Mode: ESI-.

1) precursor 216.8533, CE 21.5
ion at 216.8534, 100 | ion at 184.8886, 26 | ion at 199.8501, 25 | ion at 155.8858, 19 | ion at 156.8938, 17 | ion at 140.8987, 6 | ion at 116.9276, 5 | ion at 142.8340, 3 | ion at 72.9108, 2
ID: Reads as inorganic or metal-containing ion. (p = 0.80). Elutes at 680 s.

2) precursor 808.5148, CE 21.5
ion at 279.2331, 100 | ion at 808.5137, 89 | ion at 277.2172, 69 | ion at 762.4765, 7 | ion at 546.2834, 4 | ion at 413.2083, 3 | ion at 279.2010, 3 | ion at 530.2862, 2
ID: Probably PS 38:5, C44H76NO10P, as [M-H]-. (p = 0.79). Elutes at 680 s.
Assigned peaks: 277.2172: C18H29O2- | 279.2331: C18H31O2- | 546.2834: C26H45NO9P- | 808.5137: precursor

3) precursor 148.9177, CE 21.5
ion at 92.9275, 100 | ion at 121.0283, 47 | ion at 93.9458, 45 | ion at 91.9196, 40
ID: Reads as inorganic or metal-containing ion. (p = 0.80). Elutes at 682 s.

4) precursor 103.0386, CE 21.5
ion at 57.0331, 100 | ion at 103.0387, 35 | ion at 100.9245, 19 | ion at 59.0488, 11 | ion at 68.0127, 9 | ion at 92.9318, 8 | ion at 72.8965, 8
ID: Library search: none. No formula scored well. Mass differences fit CO2 to 59.0488, CH2O2 to 57.0331. Elutes at 682 s.

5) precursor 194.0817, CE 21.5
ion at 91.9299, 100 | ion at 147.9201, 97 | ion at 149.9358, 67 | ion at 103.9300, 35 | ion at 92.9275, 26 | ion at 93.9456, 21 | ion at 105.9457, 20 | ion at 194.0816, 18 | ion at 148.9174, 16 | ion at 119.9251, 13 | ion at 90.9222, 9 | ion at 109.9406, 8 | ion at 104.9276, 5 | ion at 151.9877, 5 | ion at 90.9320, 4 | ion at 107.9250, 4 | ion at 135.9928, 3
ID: Reads as inorganic or metal-containing ion. (p = 0.80) The spectrum may be mixed. Elutes at 682 s.

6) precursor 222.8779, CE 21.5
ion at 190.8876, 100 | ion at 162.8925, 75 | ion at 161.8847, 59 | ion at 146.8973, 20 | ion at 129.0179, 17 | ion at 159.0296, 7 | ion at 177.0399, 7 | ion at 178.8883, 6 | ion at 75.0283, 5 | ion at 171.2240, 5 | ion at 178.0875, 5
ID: Reads as inorganic or metal-containing ion. (p = 0.80). Elutes at 682 s.

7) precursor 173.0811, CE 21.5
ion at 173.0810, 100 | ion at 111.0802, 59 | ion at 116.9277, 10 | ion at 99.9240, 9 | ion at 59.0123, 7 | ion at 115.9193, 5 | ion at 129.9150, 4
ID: Reads as inorganic or metal-containing ion. A better scan would help confirm this. (p = 0.78). Elutes at 682 s.

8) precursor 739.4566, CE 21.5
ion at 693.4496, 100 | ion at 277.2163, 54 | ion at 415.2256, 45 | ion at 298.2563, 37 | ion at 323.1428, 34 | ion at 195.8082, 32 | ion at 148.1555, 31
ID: Ion formula probably C40H68O10P-. Class: Glycerophospholipids. (p = 0.83). Elutes at 683 s.
Assigned peaks: 277.2163: C18H29O2- | 323.1428: C17H24O4P- | 415.2256: C21H36O6P- | 693.4496: C39H66O8P- (loss of CH2O2)

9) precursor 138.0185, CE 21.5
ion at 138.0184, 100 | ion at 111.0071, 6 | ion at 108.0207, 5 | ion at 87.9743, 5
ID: Reads as inorganic or metal-containing ion. A better scan would help confirm this. (p = 0.78). Elutes at 683 s.

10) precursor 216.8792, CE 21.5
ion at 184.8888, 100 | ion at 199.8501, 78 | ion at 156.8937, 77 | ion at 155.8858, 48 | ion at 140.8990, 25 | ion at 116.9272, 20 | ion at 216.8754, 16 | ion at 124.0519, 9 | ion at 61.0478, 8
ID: Reads as inorganic or metal-containing ion. (p = 0.80) The spectrum may be mixed. Elutes at 683 s.

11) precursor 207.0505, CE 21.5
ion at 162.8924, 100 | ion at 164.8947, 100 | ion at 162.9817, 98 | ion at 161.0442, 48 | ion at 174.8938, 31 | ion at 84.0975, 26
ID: Reads as inorganic or metal-containing ion. (p = 0.80). Elutes at 683 s.

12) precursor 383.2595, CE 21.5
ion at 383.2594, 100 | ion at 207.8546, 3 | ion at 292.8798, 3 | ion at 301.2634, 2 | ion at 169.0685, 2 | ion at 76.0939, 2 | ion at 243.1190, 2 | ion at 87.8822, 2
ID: Ion formula probably C25H35O3-. A better scan would help confirm this. Elutes at 683 s.

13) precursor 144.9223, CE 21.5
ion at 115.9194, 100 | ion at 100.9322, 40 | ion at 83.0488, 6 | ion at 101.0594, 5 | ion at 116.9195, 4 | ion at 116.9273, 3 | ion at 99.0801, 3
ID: Reads as inorganic or metal-containing ion. (p = 0.80). Elutes at 684 s.

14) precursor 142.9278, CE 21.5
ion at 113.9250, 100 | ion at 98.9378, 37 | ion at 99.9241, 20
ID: Reads as inorganic or metal-containing ion. (p = 0.80) The spectrum may be mixed. Elutes at 684 s.

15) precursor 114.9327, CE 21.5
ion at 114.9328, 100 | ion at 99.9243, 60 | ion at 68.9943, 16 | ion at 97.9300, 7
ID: Reads as inorganic or metal-containing ion. A better scan would help confirm this. (p = 0.78). Elutes at 684 s.

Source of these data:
Organism or sample type: Solanum lycopersicum
Acquired on: Thermo Q Exactive Plus Orbitrap
Material: roots
Treatment: hypoxia (48 h waterlogging)
Extract: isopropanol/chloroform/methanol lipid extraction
Strain: Moneymaker
Method: C30 reversed phase, negative mode
Sample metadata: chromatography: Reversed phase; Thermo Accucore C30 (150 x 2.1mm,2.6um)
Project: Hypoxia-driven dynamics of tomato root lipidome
